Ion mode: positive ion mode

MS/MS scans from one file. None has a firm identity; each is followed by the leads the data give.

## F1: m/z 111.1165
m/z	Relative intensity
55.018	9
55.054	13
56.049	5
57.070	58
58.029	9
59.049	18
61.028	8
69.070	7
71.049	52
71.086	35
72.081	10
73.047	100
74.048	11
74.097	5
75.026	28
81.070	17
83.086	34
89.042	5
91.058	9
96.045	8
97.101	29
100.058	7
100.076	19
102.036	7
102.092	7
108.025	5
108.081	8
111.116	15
Ion formula probably C8H15+. Much of the strong signal is not assigned to this ion.

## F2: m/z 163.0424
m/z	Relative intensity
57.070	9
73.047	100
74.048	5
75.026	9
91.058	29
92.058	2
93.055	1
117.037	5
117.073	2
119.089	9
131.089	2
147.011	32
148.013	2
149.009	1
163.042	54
Likely siloxane background ion. Estimated probability 0.95.

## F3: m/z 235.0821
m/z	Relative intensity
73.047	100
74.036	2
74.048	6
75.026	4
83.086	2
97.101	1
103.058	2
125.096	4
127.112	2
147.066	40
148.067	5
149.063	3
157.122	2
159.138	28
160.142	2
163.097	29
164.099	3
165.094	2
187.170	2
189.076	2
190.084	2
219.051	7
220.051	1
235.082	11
Likely siloxane background ion. Estimated probability 0.95.

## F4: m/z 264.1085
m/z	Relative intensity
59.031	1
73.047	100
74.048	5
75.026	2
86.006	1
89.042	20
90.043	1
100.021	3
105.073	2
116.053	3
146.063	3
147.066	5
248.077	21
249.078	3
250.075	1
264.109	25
Likely siloxane background ion. Estimated probability 0.95.

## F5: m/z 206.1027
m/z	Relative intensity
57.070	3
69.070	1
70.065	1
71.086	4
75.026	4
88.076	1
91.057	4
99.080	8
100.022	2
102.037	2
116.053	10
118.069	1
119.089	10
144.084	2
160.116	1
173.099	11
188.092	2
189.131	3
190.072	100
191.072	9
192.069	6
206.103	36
Ion formula probably C9H20NS2+. Estimated probability 0.67.
Candidates for C9H19NS2 [M+H]+, with the chance of each: dibutyldithiocarbamic acid, CCCCN(CCCC)C(=S)S 45%; bis(2-methylpropyl)carbamodithioic acid, CC(C)CN(CC(C)C)C(=S)S 7%; none of these 48%
Peaks: 75.026: C3H7S+; 116.053: C5H10NS+; 119.089: C6H15S+; 190.072: C8H16NS2+; 206.103: C9H20NS2+ precursor

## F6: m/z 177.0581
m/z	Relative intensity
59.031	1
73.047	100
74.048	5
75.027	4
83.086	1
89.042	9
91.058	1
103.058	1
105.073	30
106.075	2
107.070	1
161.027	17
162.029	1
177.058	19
Likely siloxane background ion. Estimated probability 0.95.

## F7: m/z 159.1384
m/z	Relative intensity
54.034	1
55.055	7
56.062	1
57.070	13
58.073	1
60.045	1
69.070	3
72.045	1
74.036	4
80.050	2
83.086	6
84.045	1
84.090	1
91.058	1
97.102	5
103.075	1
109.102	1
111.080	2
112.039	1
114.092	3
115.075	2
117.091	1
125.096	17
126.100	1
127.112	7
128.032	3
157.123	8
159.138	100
Likely formula C9H18O2 ([M+H]+, ion C9H19O2+). Estimated probability 0.85.
Candidates for C9H18O2 [M+H]+, with the chance of each: Methyl n-octanoate, CCCCCCCC(=O)OC 45%; Perlargonic acid, CCCCCCCCC(=O)O 4%; none of these 51%
Peaks: 55.055: C4H7+; 57.070: C4H9+; 69.070: C5H9+; 83.086: C6H11+; 97.102: C7H13+; 103.075: C5H11O2+; 109.102: C8H13+; 111.080: C7H11O+; 115.075: C6H11O2+; 117.091: C6H13O2+; 125.096: C8H13O+; 127.112: C8H15O+; 159.138: C9H19O2+ precursor

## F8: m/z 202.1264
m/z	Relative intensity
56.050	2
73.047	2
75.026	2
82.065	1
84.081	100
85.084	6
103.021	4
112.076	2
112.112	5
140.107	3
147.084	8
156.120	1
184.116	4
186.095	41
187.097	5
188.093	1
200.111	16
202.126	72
Ion formula probably C10H20NOS+. Estimated probability 0.55.
Peaks: 84.081: C5H10N+; 112.112: C7H14N+; 147.084: C7H15OS+; 186.095: C9H16NOS+; 202.126: C10H20NOS+ precursor

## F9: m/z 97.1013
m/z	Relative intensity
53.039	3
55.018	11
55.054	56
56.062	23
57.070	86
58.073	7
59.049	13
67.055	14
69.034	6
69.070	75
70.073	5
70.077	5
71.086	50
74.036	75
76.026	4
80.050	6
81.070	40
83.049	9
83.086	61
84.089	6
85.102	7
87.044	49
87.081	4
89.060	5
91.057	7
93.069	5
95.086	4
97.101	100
Ion formula probably C7H13+. Estimated probability 0.72.
Peaks: 53.039: C4H5+; 55.054: C4H7+; 57.070: C4H9+; 67.055: C5H7+; 69.070: C5H9+; 71.086: C5H11+; 81.070: C6H9+; 83.086: C6H11+; 97.101: C7H13+ precursor

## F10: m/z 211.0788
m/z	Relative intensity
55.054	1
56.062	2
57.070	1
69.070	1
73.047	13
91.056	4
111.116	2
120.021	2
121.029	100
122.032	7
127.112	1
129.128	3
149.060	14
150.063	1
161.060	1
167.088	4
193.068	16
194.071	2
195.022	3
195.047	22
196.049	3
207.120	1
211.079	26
Ion formula probably C11H15O2S+. Estimated probability 0.87.
Peaks: 91.056: C4H11S+; 121.029: C7H5O2+; 149.060: C9H9O2+; 193.068: C11H13OS+; 195.047: C10H11O2S+; 211.079: C11H15O2S+ precursor

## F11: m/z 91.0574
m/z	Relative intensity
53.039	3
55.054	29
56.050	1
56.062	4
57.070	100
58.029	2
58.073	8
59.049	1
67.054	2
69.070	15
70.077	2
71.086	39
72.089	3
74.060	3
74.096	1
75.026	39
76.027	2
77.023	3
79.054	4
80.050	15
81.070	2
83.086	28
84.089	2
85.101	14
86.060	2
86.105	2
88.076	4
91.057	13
Likely formula C4H10S ([M+H]+, ion C4H11S+). Estimated probability 0.85.
Candidates for C4H10S [M+H]+, with the chance of each: Butane-1-thiol, CCCCS 46%; Diethyl sulfide, CCSCC 15%; Isobutyl mercaptan, CC(C)CS 3%; none of these 36%
Peaks: 55.054: C4H7+; 57.070: C4H9+; 75.026: C3H7S+; 91.057: C4H11S+ precursor

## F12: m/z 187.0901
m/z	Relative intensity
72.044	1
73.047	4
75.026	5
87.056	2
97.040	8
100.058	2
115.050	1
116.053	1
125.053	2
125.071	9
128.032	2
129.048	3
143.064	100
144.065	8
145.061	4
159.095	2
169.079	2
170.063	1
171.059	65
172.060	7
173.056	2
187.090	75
Ion formula probably C8H15N2OS+. Estimated probability 0.59.
Peaks: 75.026: C3H7S+; 97.040: C4H5N2O+; 125.071: C6H9N2O+; 143.064: C6H11N2S+; 171.059: C7H11N2OS+; 187.090: C8H15N2OS+ precursor

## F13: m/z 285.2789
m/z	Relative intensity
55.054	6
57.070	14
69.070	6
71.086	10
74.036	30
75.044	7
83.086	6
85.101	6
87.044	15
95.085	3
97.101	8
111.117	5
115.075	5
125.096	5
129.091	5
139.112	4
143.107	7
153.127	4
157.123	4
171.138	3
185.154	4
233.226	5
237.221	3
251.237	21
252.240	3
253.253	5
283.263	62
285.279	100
Likely formula C18H36O2 ([M+H]+, ion C18H37O2+). Estimated probability 0.71.
Peaks: 55.054: C4H7+; 57.070: C4H9+; 69.070: C5H9+; 71.086: C5H11+; 75.044: C3H7O2+; 83.086: C6H11+; 85.101: C6H13+; 87.044: C4H7O2+; 95.085: C7H11+; 97.101: C7H13+; 111.117: C8H15+; 115.075: C6H11O2+; 125.096: C8H13O+; 129.091: C7H13O2+; 139.112: C9H15O+; 143.107: C8H15O2+; 153.127: C10H17O+; 157.123: C9H17O2+; 171.138: C10H19O2+; 185.154: C11H21O2+; 233.226: C17H29+; 237.221: C16H29O+; 251.237: C17H31O+; 253.253: C17H33O+; 285.279: C18H37O2+ precursor

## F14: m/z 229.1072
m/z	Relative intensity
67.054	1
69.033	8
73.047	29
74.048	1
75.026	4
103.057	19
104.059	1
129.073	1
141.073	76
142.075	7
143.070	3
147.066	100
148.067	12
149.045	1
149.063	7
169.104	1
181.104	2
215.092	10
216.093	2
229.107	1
Likely siloxane background ion. Estimated probability 0.95.

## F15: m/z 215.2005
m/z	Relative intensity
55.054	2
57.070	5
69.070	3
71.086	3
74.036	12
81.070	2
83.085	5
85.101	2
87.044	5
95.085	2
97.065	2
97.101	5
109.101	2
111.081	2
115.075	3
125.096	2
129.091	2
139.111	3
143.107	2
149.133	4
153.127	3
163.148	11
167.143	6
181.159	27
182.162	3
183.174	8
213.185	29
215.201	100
Likely formula C13H26O2 ([M+H]+, ion C13H27O2+). Estimated probability 0.97.
Peaks: 55.054: C4H7+; 57.070: C4H9+; 69.070: C5H9+; 71.086: C5H11+; 81.070: C6H9+; 83.085: C6H11+; 85.101: C6H13+; 87.044: C4H7O2+; 95.085: C7H11+; 97.065: C6H9O+; 97.101: C7H13+; 109.101: C8H13+; 111.081: C7H11O+; 115.075: C6H11O2+; 129.091: C7H13O2+; 143.107: C8H15O2+; 149.133: C11H17+; 153.127: C10H17O+; 163.148: C12H19+; 167.143: C11H19O+; 181.159: C12H21O+; 183.174: C12H23O+; 215.201: C13H27O2+ precursor

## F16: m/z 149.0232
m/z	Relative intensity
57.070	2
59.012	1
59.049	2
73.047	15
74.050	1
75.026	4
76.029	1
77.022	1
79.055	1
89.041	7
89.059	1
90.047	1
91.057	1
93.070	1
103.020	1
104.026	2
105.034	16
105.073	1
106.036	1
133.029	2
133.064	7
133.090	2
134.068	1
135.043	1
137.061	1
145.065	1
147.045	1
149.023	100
Ion formula probably C8H5O3+.

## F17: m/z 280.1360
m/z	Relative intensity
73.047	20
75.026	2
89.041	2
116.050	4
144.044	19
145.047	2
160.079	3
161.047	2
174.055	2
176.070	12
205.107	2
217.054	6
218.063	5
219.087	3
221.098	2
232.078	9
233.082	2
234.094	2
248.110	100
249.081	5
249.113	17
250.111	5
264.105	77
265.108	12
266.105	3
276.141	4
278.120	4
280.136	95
Probably not a sample metabolite as such: iron adduct ion, FeC14H26NO+. Estimated probability 0.66.

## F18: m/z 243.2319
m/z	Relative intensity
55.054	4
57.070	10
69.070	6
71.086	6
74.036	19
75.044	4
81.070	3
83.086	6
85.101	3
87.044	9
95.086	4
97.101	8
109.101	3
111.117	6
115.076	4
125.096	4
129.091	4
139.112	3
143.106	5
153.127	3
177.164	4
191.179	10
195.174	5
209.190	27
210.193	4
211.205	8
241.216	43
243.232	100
Likely formula C15H30O2 ([M+H]+, ion C15H31O2+). Estimated probability 0.97.
Candidates for C15H30O2 [M+H]+, with the chance of each: Methyl tetradecanoate, CCCCCCCCCCCCCC(=O)OC 10%; none of these 90%
Peaks: 55.054: C4H7+; 57.070: C4H9+; 69.070: C5H9+; 71.086: C5H11+; 75.044: C3H7O2+; 81.070: C6H9+; 83.086: C6H11+; 85.101: C6H13+; 87.044: C4H7O2+; 95.086: C7H11+; 97.101: C7H13+; 109.101: C8H13+; 111.117: C8H15+; 115.076: C6H11O2+; 125.096: C8H13O+; 129.091: C7H13O2+; 143.106: C8H15O2+; 177.164: C13H21+; 191.179: C14H23+; 195.174: C13H23O+; 209.190: C14H25O+; 211.205: C14H27O+; 243.232: C15H31O2+ precursor

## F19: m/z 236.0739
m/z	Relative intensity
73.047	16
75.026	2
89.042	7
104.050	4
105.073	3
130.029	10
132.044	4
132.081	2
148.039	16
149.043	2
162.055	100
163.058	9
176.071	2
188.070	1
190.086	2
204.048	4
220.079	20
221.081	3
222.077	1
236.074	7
Ion formula probably C12H14NO2S+. Estimated probability 0.63.
Peaks: 89.042: C4H9S+; 104.050: C7H6N+; 148.039: C8H6NO2+; 162.055: C9H8NO2+; 204.048: C11H10NOS+; 236.074: C12H14NO2S+ precursor
